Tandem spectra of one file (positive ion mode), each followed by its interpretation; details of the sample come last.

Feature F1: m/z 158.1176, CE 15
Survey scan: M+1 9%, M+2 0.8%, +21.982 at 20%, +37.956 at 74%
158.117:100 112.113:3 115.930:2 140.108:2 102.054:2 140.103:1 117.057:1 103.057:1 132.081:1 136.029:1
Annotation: Tentative composition C8H16NO2+. Retention time: 427 s.

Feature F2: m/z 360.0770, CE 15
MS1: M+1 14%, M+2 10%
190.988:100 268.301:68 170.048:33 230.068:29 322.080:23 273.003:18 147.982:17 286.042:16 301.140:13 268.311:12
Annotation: Not annotated. Retention time: 429 s.

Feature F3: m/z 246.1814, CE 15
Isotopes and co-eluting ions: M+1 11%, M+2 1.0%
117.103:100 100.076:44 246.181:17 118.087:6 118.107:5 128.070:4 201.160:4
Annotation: Tentative formulas, best first: C11H24N3O3+, score 0.60. If right, neutral C11H23N3O3, [M+H]+. Under C11H24N3O3+: assigned ions: 128.070 C6H10NO2+, 118.087 C5H12NO2+, 117.103 C5H13N2O+, 100.076 C5H10NO+. Retention time: 431 s.

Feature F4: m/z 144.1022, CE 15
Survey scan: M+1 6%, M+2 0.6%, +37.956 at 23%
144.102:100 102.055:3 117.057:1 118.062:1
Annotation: Tentative composition C7H14NO2+. Retention time: 436 s.
Peak formulas, by exact mass: 102.055 C4H8NO2+ (loss of C3H6) | 144.102 C7H14NO2+ (precursor)

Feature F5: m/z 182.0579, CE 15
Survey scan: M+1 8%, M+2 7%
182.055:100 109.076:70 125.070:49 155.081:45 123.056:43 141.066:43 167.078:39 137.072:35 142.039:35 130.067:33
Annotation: Tentative composition C7H13KNO2+. Another ion of the same compound would help confirm this. Much of the strong signal is not assigned to this ion. Retention time: 436 s.

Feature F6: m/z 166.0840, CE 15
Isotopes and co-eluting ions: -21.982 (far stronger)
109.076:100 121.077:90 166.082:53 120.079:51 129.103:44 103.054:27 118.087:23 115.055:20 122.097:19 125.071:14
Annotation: Tentative composition C7H13NNaO2+. Another ion of the same compound would help confirm this. Much of the strong signal is not assigned to this ion. Retention time: 437 s.

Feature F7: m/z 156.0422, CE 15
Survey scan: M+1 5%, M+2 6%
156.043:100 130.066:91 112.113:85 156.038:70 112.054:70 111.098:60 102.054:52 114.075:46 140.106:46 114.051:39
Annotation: Tentative composition C5H11KNO2+. Another ion of the same compound would help confirm this. Much of the strong signal is not assigned to this ion. Retention time: 445 s.

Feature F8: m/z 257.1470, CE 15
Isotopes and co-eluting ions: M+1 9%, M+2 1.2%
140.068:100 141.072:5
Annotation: The ion is C10H22N2NaO4+. Another ion of the same compound would help confirm this. Retention time: 446 s.
Peak formulas, by exact mass: 140.068 C5H11NNaO2+ (loss of C5H11NO2)

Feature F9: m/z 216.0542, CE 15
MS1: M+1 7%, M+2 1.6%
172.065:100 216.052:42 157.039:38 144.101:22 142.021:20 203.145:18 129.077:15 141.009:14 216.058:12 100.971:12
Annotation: Mass differences fit CO2 to 172.065. Retention time: 449 s.

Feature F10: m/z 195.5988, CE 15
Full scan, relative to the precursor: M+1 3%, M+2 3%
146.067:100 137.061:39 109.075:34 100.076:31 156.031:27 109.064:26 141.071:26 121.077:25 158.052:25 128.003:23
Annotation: No confident match or formula. Retention time: 450 s.

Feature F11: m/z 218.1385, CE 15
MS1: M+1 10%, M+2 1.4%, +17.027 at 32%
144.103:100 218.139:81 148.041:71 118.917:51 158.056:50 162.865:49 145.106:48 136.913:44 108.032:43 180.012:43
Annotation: Tentative composition C10H20NO4+. Much of the strong signal is not assigned to this ion. Retention time: 451 s.

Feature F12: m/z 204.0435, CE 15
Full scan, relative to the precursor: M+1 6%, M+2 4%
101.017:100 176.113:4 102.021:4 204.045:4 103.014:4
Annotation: Tentative formulas, best first: C6H10N3O3S+, score 0.76. If right, neutral C6H9N3O3S, [M+H]+. Retention time: 453 s.

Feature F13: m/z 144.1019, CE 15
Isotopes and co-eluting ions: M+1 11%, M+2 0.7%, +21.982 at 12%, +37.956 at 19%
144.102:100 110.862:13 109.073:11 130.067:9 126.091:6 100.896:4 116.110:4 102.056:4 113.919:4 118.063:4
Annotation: Tentative composition C7H14NO2+. A better scan would help confirm this. Retention time: 456 s.

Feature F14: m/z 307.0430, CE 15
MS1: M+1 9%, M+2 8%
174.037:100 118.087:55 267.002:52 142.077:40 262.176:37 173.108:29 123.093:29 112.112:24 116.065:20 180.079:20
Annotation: No confident match or formula. Retention time: 458 s.

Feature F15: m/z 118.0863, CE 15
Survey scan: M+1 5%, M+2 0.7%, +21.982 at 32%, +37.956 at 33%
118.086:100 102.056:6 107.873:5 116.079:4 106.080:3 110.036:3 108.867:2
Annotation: Tentative composition C5H12NO2+. Retention time: 459 s.

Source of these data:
Mass spectrometer: Waters SYNAPT G2-S
